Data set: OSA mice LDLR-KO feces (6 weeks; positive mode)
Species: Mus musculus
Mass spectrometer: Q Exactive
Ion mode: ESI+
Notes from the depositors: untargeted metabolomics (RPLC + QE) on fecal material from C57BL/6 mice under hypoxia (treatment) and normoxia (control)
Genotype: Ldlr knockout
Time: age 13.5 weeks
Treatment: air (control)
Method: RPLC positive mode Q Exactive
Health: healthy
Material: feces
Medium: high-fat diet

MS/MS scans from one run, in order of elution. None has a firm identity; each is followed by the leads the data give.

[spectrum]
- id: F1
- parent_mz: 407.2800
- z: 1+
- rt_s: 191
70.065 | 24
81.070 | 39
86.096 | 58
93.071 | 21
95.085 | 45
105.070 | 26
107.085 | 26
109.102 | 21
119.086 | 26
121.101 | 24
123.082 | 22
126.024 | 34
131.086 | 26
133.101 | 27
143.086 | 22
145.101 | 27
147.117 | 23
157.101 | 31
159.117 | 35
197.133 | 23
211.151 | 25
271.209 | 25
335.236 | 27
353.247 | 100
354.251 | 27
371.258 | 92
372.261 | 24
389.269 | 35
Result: Mass differences fit H2O to 389.269, 2 H2O to 371.258, 3 H2O to 353.247. By mass alone: 159.117 C12H15+, 157.101 C12H13+, 147.117 C11H15+, 145.101 C11H13+, 143.086 C11H11+, 133.101 C10H13+, 131.086 C10H11+, 121.101 C9H13+, 119.086 C9H11+, 109.102 C8H13+, 107.085 C8H11+, 105.070 C8H9+, 95.085 C7H11+, 93.071 C7H9+, 86.096 C5H12N+, 81.070 C6H9+, 70.065 C4H8N+.

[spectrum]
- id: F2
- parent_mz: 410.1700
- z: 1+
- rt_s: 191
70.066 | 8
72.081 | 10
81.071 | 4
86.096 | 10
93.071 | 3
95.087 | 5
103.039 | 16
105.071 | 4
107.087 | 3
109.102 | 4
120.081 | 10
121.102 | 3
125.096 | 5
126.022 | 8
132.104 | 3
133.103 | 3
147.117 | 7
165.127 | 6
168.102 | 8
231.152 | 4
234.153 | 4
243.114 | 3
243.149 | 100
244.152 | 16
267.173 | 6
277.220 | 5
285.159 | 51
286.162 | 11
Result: By mass alone: 147.117 C11H15+, 120.081 C8H10N+, 103.039 C4H7O3+, 95.087 C7H11+, 86.096 C5H12N+, 72.081 C4H10N+, 70.066 C4H8N+.

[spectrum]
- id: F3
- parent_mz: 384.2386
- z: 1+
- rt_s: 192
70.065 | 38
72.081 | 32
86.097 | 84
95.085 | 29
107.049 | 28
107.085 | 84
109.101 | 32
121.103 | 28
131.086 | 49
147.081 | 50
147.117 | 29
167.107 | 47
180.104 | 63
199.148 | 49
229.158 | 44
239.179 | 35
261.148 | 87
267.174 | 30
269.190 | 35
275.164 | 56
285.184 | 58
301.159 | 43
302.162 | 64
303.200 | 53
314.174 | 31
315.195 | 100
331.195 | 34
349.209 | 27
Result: Ion formula C20H34NO6+; adduct and structure open. (p = 0.92).
Peak assignments: 95.085 C7H11+ | 107.049 C7H7O+ | 107.085 C8H11+ | 109.101 C8H13+ | 131.086 C10H11+ | 147.081 C10H11O+ | 147.117 C11H15+ | 167.107 C10H15O2+ | 199.148 C15H19+ | 239.179 C18H23+ | 267.174 C19H23O+ | 269.190 C19H25O+ | 275.164 C17H23O3+ | 285.184 C19H25O2+ loss of CH9NO4 | 302.162 C14H24NO6+ loss of C6H10 | 314.174 C19H24NO3+ loss of CH10O3

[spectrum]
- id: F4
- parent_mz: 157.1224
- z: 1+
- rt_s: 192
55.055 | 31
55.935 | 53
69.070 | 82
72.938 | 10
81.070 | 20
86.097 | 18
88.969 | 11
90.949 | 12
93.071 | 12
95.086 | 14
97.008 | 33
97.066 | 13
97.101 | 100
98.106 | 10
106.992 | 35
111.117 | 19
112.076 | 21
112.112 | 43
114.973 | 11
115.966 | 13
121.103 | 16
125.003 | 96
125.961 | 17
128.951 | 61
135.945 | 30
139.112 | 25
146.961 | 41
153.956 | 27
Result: Mass differences fit H2O to 139.112, CH2O2 to 111.117, C2H4O2 to 97.101. By mass alone: 112.112 C7H14N+, 111.117 C8H15+, 97.101 C7H13+, 97.066 C6H9O+, 95.086 C7H11+, 86.097 C5H12N+, 81.070 C6H9+, 69.070 C5H9+, 55.055 C4H7+.

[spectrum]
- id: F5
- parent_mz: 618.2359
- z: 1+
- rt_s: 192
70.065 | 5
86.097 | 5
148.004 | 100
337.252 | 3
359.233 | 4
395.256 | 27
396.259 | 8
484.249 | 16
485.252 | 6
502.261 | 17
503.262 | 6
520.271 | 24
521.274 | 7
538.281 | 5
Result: [M+Na]+ of C26H45NO10S2; a weak lead is 3-Sulfocholyltaurine, CC(CCC(=O)NCCS(=O)(=O)O)C1CCC2C3C(O)CC4CC(OS(=O)(=O)O)CCC4(C)C3CC(O)C12C or something close to it. Class: Steroids and steroid derivatives. (p = 0.52).
Peak assignments: 70.065 C4H8N+ | 86.097 C5H12N+ | 520.271 C26H43NNaO6S+ loss of H2O4S | 538.281 C26H45NNaO7S+ loss of SO3
Candidates for C26H45NO10S2 [M+Na]+, with the chance of each: 3-Sulfocholyltaurine, CC(CCC(=O)NCCS(=O)(=O)O)C1CCC2C3C(O)CC4CC(OS(=O)(=O)O)CCC4(C)C3CC(O)C12C, p=0.14 | CC(CCC(=O)NCCS(=O)(=O)O)C1CCC2C3C(OS(=O)(=O)O)CC4CC(O)CCC4(C)C3CC(O)C12C, p=0.09 | CC(CCC(=O)NCCS(=O)(=O)O)C1CCC2C3C(OS(=O)(=O)O)C(O)C4CC(O)CCC4(C)C3CCC12C, p=0.07 | something else, p=0.70

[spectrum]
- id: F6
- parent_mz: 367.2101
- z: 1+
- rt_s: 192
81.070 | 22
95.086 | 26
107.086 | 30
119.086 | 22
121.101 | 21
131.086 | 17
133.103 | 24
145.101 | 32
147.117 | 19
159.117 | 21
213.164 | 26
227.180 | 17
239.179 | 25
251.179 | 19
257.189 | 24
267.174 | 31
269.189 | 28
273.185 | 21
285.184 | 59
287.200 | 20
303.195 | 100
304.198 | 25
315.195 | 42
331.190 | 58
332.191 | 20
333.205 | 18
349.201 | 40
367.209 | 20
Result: Mass differences fit H2O to 349.201, 2 H2O to 331.190, CH2O2 + H2O to 303.195. By mass alone: 159.117 C12H15+, 147.117 C11H15+, 145.101 C11H13+, 131.086 C10H11+, 121.101 C9H13+, 119.086 C9H11+, 107.086 C8H11+, 95.086 C7H11+, 81.070 C6H9+.

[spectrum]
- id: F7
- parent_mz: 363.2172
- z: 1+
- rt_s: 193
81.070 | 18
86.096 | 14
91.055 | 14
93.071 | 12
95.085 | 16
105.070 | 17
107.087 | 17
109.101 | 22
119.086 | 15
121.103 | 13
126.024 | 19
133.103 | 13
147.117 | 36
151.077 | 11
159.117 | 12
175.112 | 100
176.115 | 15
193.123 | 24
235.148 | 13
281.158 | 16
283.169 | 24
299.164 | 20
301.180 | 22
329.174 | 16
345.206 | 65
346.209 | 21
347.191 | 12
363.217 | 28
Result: Mass differences fit H2O to 345.206. By mass alone: 147.117 C11H15+, 119.086 C9H11+, 109.101 C8H13+, 107.087 C8H11+, 105.070 C8H9+, 95.085 C7H11+, 93.071 C7H9+, 91.055 C7H7+, 86.096 C5H12N+, 81.070 C6H9+.

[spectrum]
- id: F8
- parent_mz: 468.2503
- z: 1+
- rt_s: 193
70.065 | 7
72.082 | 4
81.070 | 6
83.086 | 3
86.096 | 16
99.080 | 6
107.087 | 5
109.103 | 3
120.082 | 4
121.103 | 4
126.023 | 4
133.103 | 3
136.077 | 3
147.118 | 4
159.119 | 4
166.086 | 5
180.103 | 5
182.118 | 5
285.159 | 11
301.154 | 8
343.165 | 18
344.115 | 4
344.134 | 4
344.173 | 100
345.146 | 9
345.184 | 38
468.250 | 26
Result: Candidate ion formulas, none certain: C24H39NO6P+ (94% of fragment height); C26H34N3O5+ (90% of fragment height). By mass alone: 86.096 C5H12N+, 81.070 C6H9+, 70.065 C4H8N+.

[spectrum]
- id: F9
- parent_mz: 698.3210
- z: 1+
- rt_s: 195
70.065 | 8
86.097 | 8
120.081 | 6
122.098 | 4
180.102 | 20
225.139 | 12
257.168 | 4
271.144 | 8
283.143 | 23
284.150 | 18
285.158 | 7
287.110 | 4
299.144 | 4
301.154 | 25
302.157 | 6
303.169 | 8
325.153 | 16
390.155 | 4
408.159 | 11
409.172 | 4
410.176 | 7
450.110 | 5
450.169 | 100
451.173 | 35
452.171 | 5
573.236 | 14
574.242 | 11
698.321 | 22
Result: Likely formula C35H47N5O8S ([M+H]+, ion C35H48N5O8S+). Class: Tetrapyrroles and derivatives. (p = 0.85).
Peak assignments: 70.065 C4H8N+ | 86.097 C5H12N+ | 120.081 C8H10N+ | 180.102 C10H14NO2+ | 257.168 C13H25N2OS+ | 287.110 C17H19O2S+ | 573.236 C28H37N4O7S+ | 698.321 C35H48N5O8S+ precursor

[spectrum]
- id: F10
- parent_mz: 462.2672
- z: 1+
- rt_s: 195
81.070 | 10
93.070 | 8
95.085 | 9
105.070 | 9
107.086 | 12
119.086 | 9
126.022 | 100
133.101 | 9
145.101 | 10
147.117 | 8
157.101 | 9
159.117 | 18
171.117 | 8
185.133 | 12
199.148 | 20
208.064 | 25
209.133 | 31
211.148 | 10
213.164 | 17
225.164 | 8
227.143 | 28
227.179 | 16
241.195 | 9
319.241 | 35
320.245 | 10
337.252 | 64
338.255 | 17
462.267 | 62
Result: Best ion formula, uncertain: C26H40NO4S+. (p = 0.64).
Peak assignments: 81.070 C6H9+ | 93.070 C7H9+ | 95.085 C7H11+ | 105.070 C8H9+ | 107.086 C8H11+ | 119.086 C9H11+ | 126.022 C2H8NO3S+ | 133.101 C10H13+ | 145.101 C11H13+ | 147.117 C11H15+ | 157.101 C12H13+ | 159.117 C12H15+ | 171.117 C13H15+ | 185.133 C14H17+ | 199.148 C15H19+ | 208.064 C7H14NO4S+ | 209.133 C16H17+ | 211.148 C16H19+ | 213.164 C16H21+ | 225.164 C17H21+ | 227.143 C16H19O+ | 227.179 C17H23+ | 241.195 C18H25+ | 319.241 C24H31+ | 337.252 C24H33O+ | 462.267 C26H40NO4S+ precursor

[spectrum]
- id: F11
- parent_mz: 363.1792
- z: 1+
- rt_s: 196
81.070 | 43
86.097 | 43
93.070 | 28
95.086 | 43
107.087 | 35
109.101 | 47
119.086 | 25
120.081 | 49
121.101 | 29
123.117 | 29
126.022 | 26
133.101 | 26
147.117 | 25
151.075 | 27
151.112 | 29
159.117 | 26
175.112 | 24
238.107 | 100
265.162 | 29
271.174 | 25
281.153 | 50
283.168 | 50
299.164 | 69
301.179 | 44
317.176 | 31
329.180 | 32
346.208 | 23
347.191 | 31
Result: Mass differences fit CH2O2 to 317.176, CH2O2 + H2O to 299.164. By mass alone: 159.117 C12H15+, 147.117 C11H15+, 133.101 C10H13+, 123.117 C9H15+, 121.101 C9H13+, 120.081 C8H10N+, 119.086 C9H11+, 109.101 C8H13+, 107.087 C8H11+, 95.086 C7H11+, 93.070 C7H9+, 86.097 C5H12N+, 81.070 C6H9+.

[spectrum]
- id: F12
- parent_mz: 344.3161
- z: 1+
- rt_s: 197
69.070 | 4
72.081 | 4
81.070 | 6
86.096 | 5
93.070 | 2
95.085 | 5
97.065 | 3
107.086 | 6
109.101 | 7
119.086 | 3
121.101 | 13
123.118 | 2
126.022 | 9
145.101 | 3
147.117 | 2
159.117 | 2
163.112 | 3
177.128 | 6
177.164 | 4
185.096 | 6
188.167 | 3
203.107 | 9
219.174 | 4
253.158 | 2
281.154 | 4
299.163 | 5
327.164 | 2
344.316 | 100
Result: By mass alone: 123.118 C9H15+, 121.101 C9H13+, 119.086 C9H11+, 109.101 C8H13+, 107.086 C8H11+, 95.085 C7H11+, 93.070 C7H9+, 86.096 C5H12N+, 81.070 C6H9+, 72.081 C4H10N+, 69.070 C5H9+.

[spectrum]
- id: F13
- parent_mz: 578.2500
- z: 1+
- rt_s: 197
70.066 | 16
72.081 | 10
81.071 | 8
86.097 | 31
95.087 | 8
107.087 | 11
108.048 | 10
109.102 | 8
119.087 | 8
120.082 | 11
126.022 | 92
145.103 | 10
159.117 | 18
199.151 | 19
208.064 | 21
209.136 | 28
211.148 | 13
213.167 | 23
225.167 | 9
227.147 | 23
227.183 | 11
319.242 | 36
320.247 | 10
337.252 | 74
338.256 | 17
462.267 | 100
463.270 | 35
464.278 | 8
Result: [M+H-H2O]+ of C26H45NO10S2; a weak lead is 3-Sulfocholyltaurine, CC(CCC(=O)NCCS(=O)(=O)O)C1CCC2C3C(O)CC4CC(OS(=O)(=O)O)CCC4(C)C3CC(O)C12C or something close to it. Class: Steroids and steroid derivatives. (p = 0.52).
Peak assignments: 70.066 C4H8N+ | 72.081 C4H10N+ | 81.071 C6H9+ | 86.097 C5H12N+ | 95.087 C7H11+ | 107.087 C8H11+ | 108.048 C3H10NOS+ | 109.102 C8H13+ | 119.087 C9H11+ | 126.022 C2H8NO3S+ | 145.103 C8H17S+ | 159.117 C12H15+ | 199.151 C12H23S+ | 208.064 C7H14NO4S+ | 209.136 C13H21S+ | 211.148 C16H19+ | 213.167 C13H25S+ | 225.167 C14H25S+ | 227.147 C13H23OS+ | 227.183 C14H27S+ | 319.242 C24H31+ | 337.252 C24H33O+
Candidates, with the chance of each: 3-Sulfocholyltaurine, CC(CCC(=O)NCCS(=O)(=O)O)C1CCC2C3C(O)CC4CC(OS(=O)(=O)O)CCC4(C)C3CC(O)C12C as [M+H-H2O]+, p=0.20 | CC(CCC(=O)NCCS(=O)(=O)O)C1CCC2C3C(OS(=O)(=O)O)CC4CC(O)CCC4(C)C3CC(O)C12C as [M+H-H2O]+, p=0.07 | CC(CCC(=O)NCCS(=O)(=O)O)C1CCC2C3C(O)C=C4CC(OS(=O)(=O)O)CCC4(C)C3CCC12C as [M+H]+, p=0.06 | something else, p=0.67

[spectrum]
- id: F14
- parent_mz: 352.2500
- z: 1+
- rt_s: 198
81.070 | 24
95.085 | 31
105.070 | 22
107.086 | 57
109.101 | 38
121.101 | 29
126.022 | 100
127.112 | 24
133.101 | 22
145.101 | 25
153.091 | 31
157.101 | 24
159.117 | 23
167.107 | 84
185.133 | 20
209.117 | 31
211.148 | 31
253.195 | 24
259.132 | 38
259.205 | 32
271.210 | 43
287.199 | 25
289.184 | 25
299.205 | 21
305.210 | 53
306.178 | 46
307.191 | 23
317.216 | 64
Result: Likely formula C20H30O4 ([M+NH4]+, ion C20H34NO4+). A better scan would help confirm this. (p = 0.87).
Peak assignments: 81.070 C6H9+ | 95.085 C7H11+ | 105.070 C8H9+ | 107.086 C8H11+ | 109.101 C8H13+ | 121.101 C9H13+ | 127.112 C8H15O+ | 133.101 C10H13+ | 145.101 C11H13+ | 153.091 C9H13O2+ | 157.101 C12H13+ | 159.117 C12H15+ | 167.107 C10H15O2+ | 185.133 C14H17+ | 209.117 C12H17O3+ | 253.195 C19H25+ loss of CH9NO4 | 259.205 C18H27O+ loss of C2H7NO3 | 287.199 C19H27O2+ loss of CH7NO2 | 305.210 C19H29O3+ loss of CH5NO | 307.191 C18H27O4+ loss of C2H7N
Candidates for C20H30O4 [M+NH4]+, with the chance of each: 9,13-Epidioxy-8(14)-abieten-18-oic acid, CC(C)C12C=C3CCC4C(C)(C(=O)O)CCCC4(C)C3(CC1)OO2, p=0.13 | something else, p=0.87

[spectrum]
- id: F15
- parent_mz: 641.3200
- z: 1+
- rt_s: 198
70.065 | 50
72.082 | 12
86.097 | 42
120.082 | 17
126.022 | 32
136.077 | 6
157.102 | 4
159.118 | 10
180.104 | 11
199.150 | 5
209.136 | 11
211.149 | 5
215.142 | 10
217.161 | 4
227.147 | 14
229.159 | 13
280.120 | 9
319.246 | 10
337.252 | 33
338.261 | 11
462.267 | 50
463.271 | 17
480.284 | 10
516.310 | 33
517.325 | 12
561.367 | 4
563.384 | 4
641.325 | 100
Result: By mass alone: 157.102 C12H13+, 86.097 C5H12N+, 72.082 C4H10N+, 70.065 C4H8N+.

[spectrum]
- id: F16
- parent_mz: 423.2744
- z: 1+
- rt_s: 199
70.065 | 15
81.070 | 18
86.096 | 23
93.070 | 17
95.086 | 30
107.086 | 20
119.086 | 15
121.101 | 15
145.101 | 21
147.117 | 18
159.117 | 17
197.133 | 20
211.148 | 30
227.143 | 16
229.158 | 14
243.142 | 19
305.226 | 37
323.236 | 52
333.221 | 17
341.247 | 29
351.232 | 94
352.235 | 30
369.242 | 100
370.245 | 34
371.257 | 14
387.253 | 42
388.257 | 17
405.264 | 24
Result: Mass differences fit H2O to 405.264, 2 H2O to 387.253, 3 H2O to 369.242. By mass alone: 159.117 C12H15+, 147.117 C11H15+, 145.101 C11H13+, 121.101 C9H13+, 119.086 C9H11+, 107.086 C8H11+, 95.086 C7H11+, 93.070 C7H9+, 86.096 C5H12N+, 81.070 C6H9+, 70.065 C4H8N+.

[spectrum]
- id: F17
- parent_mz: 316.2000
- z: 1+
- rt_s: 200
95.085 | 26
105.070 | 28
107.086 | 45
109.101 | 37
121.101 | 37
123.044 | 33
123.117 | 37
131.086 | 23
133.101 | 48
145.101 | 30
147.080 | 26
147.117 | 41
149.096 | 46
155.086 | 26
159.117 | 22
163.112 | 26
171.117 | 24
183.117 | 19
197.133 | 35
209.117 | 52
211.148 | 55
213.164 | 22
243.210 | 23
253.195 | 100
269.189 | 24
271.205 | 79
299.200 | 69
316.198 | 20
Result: By mass alone: 171.117 C13H15+, 159.117 C12H15+, 155.086 C12H11+, 147.117 C11H15+, 145.101 C11H13+, 133.101 C10H13+, 131.086 C10H11+, 123.117 C9H15+, 121.101 C9H13+, 109.101 C8H13+, 107.086 C8H11+, 105.070 C8H9+, 95.085 C7H11+.

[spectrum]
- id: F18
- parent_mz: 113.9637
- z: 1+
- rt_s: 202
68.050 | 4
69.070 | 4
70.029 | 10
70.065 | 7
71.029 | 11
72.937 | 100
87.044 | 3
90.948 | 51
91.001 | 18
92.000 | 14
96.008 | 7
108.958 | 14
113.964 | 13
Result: Reads as iron adduct ion (FeC2H4NO+). (p = 0.97)

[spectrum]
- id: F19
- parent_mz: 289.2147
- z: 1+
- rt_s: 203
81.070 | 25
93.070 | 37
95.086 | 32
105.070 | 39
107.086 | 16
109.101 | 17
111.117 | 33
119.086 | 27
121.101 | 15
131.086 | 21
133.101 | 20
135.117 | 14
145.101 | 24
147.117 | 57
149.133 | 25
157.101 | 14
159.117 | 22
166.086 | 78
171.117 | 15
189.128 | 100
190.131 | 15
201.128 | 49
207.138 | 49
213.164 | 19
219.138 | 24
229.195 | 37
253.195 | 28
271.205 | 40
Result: Ion formula C19H29O2+; adduct and structure open. A better scan would help confirm this. (p = 0.91).
Peak assignments: 81.070 C6H9+ | 93.070 C7H9+ | 95.086 C7H11+ | 105.070 C8H9+ | 107.086 C8H11+ | 109.101 C8H13+ | 111.117 C8H15+ | 119.086 C9H11+ | 121.101 C9H13+ | 131.086 C10H11+ | 133.101 C10H13+ | 135.117 C10H15+ | 145.101 C11H13+ | 147.117 C11H15+ | 149.133 C11H17+ | 157.101 C12H13+ | 159.117 C12H15+ | 171.117 C13H15+ | 189.128 C13H17O+ | 201.128 C14H17O+ loss of C5H12O | 207.138 C13H19O2+ loss of C6H10 | 213.164 C16H21+ loss of C3H8O2 | 219.138 C14H19O2+ loss of C5H10 | 229.195 C17H25+ loss of C2H4O2 | 253.195 C19H25+ loss of 2 H2O | 271.205 C19H27O+ loss of H2O
Candidates for C19H28O2 [M+H]+, with the chance of each: CC12CCC3C(CC=C4CC(O)CCC43C)C1CC=C2O, p=0.19 | CC12CCCC1C1CCC3CC(=O)C(=O)CC3(C)C1CC2, p=0.08 | Trestolone, CC1C=C2CC(=O)CCC2C2CCC3(C)C(O)CCC3C12, p=0.03 | something else, p=0.70
